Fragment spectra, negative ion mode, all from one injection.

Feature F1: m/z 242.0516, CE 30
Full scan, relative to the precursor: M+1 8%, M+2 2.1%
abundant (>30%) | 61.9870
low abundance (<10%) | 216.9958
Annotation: Tentative composition C6H12NO9-. A better scan would help confirm this. Retention time: 7.3 min.

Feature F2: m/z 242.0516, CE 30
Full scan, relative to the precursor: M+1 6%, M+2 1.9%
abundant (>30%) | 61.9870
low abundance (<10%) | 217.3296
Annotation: Tentative composition C6H12NO9-. A better scan would help confirm this. Retention time: 7.4 min.

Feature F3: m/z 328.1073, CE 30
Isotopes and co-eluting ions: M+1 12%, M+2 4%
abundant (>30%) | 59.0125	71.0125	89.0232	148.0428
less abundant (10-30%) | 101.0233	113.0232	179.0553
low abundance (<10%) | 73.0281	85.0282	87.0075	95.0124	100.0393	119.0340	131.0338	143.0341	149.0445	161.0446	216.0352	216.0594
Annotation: Losses from the precursor: C6H12O6 to 148.0428. Low-mass fragments fit 113.0232 C5H5O3-, 101.0233 C4H5O3-, 89.0232 C3H5O3-, 71.0125 C3H3O2-, 59.0125 C2H3O2-. Commonly read as 113.0232 (hexuronic acid or hexose fragment), 89.0232 (lactate), though other structures fit. Tentative formulas, best first: C11H22NO8S- 0.43; C11H24NO6P2- 0.20. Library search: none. Retention time: 7.3 min.

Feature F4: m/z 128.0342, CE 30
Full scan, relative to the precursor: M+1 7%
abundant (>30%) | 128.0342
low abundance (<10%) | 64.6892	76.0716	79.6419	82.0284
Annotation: The ion is C5H6NO3-. A better scan would help confirm this. Retention time: 7.3 min.

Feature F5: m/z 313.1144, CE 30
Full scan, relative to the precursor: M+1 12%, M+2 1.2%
abundant (>30%) | 133.0495 [C5H9O4-]
low abundance (<10%) | 71.0125	87.0074	89.0230	216.1404
Annotation: Tentative composition C11H21O10-. Retention time: 7.3 min.

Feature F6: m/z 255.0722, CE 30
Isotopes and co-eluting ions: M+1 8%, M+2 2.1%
abundant (>30%) | 75.0075 [C2H3O3-]
less abundant (10-30%) | 59.0125 [C2H3O2-]	89.0232 [C3H5O3-]
low abundance (<10%) | 61.9870	71.0126 [C3H3O2-]	101.0232	113.0233	179.0555	214.9570
Annotation: Tentative composition C8H15O9-. Retention time: 7.3 min.
Structure candidates for C8H16O9 [M-H]-, most likely first: O=C(CO)OC(O)C(O)C(O)C(O)C(O)CO, p=0.19; 2,3,4,5,6,7,8-heptahydroxyoctanoic acid, O=C(O)C(O)C(O)C(O)C(O)C(O)C(O)CO, p=0.08; 2-[(2R,3S,4R,5R)-1,2,3,4,5,6-hexahydroxyhexoxy]acetic acid, O=C(O)COC(O)C(O)C(O)C(O)C(O)CO, p=0.07; none of these, p=0.66

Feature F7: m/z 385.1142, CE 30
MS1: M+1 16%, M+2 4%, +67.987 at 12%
abundant (>30%) | 208.0373	223.0608 [C11H11O5-]
less abundant (10-30%) | 164.0470	179.0705 [C10H11O3-]
low abundance (<10%) | 149.0232	152.0108	193.0134	223.1123	385.1148 [C17H21O10- precursor]
Annotation: Tentatively Sinapic acid O-glucoside, COc1cc(C=CC(=O)O)cc(OC)c1OC1OC(CO)C(O)C(O)C1O or a related isomer (C17H22O10, [M-H]-). Retention time: 7.4 min.
Structure candidates for C17H22O10 [M-H]-, most likely first: Sinapic acid O-glucoside, COc1cc(C=CC(=O)O)cc(OC)c1OC1OC(CO)C(O)C(O)C1O, p=0.31; Sinapoylhexoside, COc1cc(C=CC(=O)OC2OC(CO)C(O)C(O)C2O)cc(OC)c1O, p=0.16; none of these, p=0.53

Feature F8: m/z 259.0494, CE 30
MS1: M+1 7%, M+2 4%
abundant (>30%) | 78.9846 [CH3O2S-]
less abundant (10-30%) | 59.0125 [C2H3O2-]	63.9611	71.0126 [C3H3O2-]	89.0232 [C3H5O3-]
low abundance (<10%) | 101.0233 [C4H5O3-]	113.0231	174.9550	179.0559 [C6H11O6- (CH4O2S lost)]
Annotation: [M-H]- of C7H16O8S; best candidate, uncertain: 1-methylsulfonylhexane-1,2,3,4,5,6-hexol, CS(=O)(=O)C(O)C(O)C(O)C(O)C(O)CO. Retention time: 7.3 min.
Structure candidates for C7H16O8S [M-H]-, most likely first: 1-methylsulfonylhexane-1,2,3,4,5,6-hexol, CS(=O)(=O)C(O)C(O)C(O)C(O)C(O)CO, p=0.68; none of these, p=0.32

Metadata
Organism: Arabidopsis thaliana
MS platform: Thermo Q Exactive HF hybrid Orbitrap
Preparation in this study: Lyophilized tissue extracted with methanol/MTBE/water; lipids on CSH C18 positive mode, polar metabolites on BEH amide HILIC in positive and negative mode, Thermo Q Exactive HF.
Method: HILIC amide, negative mode
Material: plant tissue
Data set: Arabidopsis Nit1 knockout metabolomics
